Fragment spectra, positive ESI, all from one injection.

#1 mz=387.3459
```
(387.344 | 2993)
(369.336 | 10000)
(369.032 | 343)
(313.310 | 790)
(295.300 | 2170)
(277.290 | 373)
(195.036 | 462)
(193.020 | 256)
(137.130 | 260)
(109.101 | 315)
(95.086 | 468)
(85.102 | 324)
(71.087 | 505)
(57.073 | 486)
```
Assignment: Likely the lipid MG 20:0 (C23H46O4, [M+H]+). Estimated probability 0.89. Eluted at 4.7 min.
Peak assignments: 95.086 = C7H11+ | 295.300 = C20H39O+ | 313.310 = C20H41O2+ | 369.336 = C23H45O3+ | 387.344 = precursor

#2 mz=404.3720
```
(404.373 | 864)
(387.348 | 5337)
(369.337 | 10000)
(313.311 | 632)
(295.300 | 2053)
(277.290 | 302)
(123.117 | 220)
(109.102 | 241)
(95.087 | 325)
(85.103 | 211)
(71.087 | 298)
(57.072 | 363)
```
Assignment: A weak lead: MG 20:0, C23H46O4, [M+NH4]+. Estimated probability 0.52. Eluted at 4.7 min.
Peak assignments: 295.300 = C20H39O+ | 313.311 = C20H41O2+ | 369.337 = C23H45O3+ | 387.348 = C23H47O4+ | 404.373 = precursor

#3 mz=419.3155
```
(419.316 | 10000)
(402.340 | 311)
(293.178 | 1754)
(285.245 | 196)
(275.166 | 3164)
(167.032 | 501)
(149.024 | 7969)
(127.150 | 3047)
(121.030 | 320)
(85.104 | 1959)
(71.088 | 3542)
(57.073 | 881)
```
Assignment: Composition C26H43O4+; not identified further. This scan alone may not settle the call. Eluted at 4.8 min.

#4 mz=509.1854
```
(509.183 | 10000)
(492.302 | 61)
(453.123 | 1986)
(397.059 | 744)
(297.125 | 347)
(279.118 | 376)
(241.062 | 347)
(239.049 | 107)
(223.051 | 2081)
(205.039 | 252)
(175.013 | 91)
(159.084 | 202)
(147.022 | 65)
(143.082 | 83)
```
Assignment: Reads as metal adduct ion. Estimated probability 0.66. Eluted at 4.8 min.

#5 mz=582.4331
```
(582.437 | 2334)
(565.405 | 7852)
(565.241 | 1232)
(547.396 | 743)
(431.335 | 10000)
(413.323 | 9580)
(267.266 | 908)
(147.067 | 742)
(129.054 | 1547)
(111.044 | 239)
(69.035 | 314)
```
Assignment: No annotation. Eluted at 4.8 min.

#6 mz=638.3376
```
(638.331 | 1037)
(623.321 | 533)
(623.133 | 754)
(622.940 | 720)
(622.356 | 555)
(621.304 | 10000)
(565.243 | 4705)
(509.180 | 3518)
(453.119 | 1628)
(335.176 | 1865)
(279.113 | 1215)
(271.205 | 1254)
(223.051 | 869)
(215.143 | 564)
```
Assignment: Ion formula probably C33H54NO7P2+. This ion alone may not settle the call. Eluted at 4.8 min.

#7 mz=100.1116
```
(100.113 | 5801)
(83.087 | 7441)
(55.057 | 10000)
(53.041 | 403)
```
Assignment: Composition C6H14N+; not identified further. This scan alone may not settle the call. Eluted at 5.1 min.

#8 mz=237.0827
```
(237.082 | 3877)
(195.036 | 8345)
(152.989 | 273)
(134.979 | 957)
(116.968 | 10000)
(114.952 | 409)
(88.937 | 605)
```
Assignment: Likely calcium adduct ion: CaC8H21O3S+. Estimated probability 0.93. Eluted at 5.1 min.

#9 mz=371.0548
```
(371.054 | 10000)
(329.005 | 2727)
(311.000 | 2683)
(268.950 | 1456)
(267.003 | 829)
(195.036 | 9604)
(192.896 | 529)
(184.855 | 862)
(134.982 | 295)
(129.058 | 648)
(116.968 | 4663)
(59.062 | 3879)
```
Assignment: Reads as metal adduct ion. Estimated probability 0.78. Eluted at 5.2 min.

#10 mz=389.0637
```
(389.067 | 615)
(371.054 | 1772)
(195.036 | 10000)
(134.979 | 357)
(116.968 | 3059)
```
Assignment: Possibly a dimer of the ion at 195.036. Neutral losses: H2O to 371.054. Eluted at 5.2 min.

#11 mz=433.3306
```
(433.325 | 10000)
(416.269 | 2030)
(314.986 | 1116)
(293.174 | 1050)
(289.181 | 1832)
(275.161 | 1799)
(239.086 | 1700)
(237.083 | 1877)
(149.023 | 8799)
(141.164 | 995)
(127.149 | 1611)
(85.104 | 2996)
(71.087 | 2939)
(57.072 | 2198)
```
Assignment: Fragments with one fitting formula: 141.164 C10H21+, 127.149 C9H19+. Eluted at 5.2 min.

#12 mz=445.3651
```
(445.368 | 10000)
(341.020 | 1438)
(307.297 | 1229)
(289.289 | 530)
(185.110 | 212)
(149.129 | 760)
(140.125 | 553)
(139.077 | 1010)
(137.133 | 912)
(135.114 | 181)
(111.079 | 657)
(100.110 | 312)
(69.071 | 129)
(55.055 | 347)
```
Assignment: Ion formula probably C29H49O3+. This scan alone may not settle the call. Eluted at 5.2 min.

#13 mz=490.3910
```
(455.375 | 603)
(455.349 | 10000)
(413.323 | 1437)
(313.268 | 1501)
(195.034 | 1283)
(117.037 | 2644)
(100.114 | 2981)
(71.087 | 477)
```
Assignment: Ion formula probably C30H52NO4+. This scan alone may not settle the call. Estimated probability 0.64. Eluted at 5.2 min.
Peak assignments: 455.349 = C30H47O3+

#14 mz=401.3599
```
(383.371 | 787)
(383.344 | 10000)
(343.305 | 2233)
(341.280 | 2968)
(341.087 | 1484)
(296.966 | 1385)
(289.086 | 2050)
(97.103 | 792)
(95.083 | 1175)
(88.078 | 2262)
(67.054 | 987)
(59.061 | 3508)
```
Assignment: Ion formula probably C24H49O4+. This scan alone may not settle the call. Eluted at 5.2 min.

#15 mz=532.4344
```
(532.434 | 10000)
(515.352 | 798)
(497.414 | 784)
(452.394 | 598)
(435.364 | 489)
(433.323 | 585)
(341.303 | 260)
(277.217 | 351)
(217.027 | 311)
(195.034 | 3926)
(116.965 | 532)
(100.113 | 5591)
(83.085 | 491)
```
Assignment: Fragments with one fitting formula: 100.113 C6H14N+, 83.085 C6H11+. Eluted at 5.2 min.

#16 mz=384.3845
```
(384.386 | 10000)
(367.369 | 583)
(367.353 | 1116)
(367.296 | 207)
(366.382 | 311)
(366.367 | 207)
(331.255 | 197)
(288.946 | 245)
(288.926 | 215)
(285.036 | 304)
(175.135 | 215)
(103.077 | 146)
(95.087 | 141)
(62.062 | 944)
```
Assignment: Ion formula probably C24H50NO2+. Eluted at 5.3 min.

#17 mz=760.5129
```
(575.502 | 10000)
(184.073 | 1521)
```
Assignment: Likely the lipid PS 34:2 (C40H74NO10P, [M+H]+). Estimated probability 0.87. Eluted at 5.3 min.
Peak assignments: 184.073 = C5H15NO4P+ | 575.502 = C37H67O4+

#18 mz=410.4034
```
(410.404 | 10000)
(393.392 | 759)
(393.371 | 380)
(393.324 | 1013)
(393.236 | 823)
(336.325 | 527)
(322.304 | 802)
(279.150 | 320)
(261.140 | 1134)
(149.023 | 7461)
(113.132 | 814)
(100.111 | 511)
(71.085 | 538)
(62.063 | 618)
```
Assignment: Fragments with one fitting formula: 113.132 C8H17+, 100.111 C6H14N+, 71.085 C5H11+. Eluted at 5.3 min.

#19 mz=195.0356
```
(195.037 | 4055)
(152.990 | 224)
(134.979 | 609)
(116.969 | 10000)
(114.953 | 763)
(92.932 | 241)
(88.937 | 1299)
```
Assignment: Reads as inorganic or metal-containing ion. Estimated probability 0.80. Eluted at 5.4 min.

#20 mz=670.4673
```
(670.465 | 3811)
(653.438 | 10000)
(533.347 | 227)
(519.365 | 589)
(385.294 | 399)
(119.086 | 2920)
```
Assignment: C40H64NO7+; most likely C40H60O7 as [M+NH4]+. No structure assigned. Estimated probability 0.79. Eluted at 5.5 min.
Peak assignments: 119.086 = C9H11+ | 519.365 = C31H51O6+ | 653.438 = C40H61O7+ | 670.465 = precursor
Possible structures for C40H60O7 [M+NH4]+ (probability): 0.30 CCCCCCCCCCCCCCCCCC(=O)OCC(O)C1OC(c2ccc(C)cc2)OC2COC(c3ccc(C)cc3)OC21 | 0.03 CCCCCCCCCCCCCCCCCC(=O)OCC(O)C1OC(c2ccc(C)c(C)c2)OC2COC(c3ccccc3)OC21 (in silico) | 0.03 CCCCCCCCCCCCCCCC(=O)OCC(O)C1OC(c2ccc(CC)cc2)OC2COC(c3ccc(CC)cc3)OC21 (in silico) | 0.64 not listed

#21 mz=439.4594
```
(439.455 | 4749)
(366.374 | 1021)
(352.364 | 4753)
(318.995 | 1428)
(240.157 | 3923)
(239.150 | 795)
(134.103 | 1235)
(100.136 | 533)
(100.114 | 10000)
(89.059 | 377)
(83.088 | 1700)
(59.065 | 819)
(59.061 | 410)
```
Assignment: Ion formula probably C28H59N2O+. This scan alone may not settle the call. Eluted at 5.5 min.

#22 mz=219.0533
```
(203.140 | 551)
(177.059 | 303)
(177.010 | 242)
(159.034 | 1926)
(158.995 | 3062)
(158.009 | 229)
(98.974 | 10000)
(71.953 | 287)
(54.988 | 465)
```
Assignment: Reads as metal adduct ion. Estimated probability 0.60. Eluted at 5.5 min.

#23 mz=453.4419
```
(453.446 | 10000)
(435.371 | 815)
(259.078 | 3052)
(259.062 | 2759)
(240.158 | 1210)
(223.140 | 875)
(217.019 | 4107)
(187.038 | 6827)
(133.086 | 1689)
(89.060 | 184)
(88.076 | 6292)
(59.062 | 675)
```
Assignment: Fragments with one fitting formula: 133.086 C6H13O3+, 88.076 C4H10NO+. Possible markers: 133.086 (polyethylene glycol unit). Eluted at 5.5 min.

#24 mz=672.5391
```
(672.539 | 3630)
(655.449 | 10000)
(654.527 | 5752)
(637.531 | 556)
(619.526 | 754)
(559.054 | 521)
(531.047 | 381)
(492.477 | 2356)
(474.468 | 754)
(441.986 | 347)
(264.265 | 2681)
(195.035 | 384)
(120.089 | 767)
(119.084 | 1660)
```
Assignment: Neutral losses: H2O to 654.527, C6H12O6 to 492.477. Eluted at 5.5 min.

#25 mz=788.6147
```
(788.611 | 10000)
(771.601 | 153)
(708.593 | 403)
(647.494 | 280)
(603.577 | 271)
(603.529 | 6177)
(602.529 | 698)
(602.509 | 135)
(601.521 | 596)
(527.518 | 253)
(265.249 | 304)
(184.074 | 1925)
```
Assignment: Ion formula probably C44H87NO8P+. This spectrum alone may not be enough to confirm it. Eluted at 5.6 min.

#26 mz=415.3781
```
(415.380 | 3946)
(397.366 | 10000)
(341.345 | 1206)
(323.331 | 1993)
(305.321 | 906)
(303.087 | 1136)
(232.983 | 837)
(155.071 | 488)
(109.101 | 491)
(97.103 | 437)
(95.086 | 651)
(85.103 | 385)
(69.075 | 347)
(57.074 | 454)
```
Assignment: A weak lead: MG 22:0, C25H50O4, [M+H]+. Estimated probability 0.61. Eluted at 5.6 min.
Peak assignments: 95.086 = C7H11+ | 109.101 = C8H13+ | 305.321 = C22H41+ | 323.331 = C22H43O+ | 397.366 = C25H49O3+ | 415.380 = precursor

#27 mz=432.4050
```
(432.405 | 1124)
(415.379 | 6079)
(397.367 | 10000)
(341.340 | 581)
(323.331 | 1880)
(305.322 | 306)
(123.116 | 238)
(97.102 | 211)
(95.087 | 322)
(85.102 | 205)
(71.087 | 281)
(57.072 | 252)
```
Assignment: A weak lead: MG 22:0, C25H50O4, [M+NH4]+. Estimated probability 0.66. Eluted at 5.6 min.
Peak assignments: 323.331 = C22H43O+ | 341.340 = C22H45O2+ | 397.367 = C25H49O3+ | 415.379 = C25H51O4+ | 432.405 = precursor

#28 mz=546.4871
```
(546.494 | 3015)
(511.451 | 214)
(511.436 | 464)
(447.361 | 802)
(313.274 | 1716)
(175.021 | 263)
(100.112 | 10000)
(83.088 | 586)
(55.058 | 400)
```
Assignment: Tentative formulas, best first: C35H64NO3+ 0.58. The first would be C35H63NO3 as [M+H]+. Assuming C35H64NO3+: main product ions: 313.274 C19H37O3+, 100.112 C6H14N+. Eluted at 5.6 min.

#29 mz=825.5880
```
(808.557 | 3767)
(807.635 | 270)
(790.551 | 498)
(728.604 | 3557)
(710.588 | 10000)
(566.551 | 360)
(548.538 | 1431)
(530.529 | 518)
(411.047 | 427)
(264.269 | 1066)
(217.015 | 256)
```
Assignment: Composition C42H85N2O11S+; not identified further. Eluted at 5.6 min.

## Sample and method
Sample origin: Mus musculus
Method: QTOF positive mode
Genotype: ob/+ heterozygote
Time: 36 weeks of age
Material: sciatic nerve
Treatment: control diet
Strain: BTBR
Dataset: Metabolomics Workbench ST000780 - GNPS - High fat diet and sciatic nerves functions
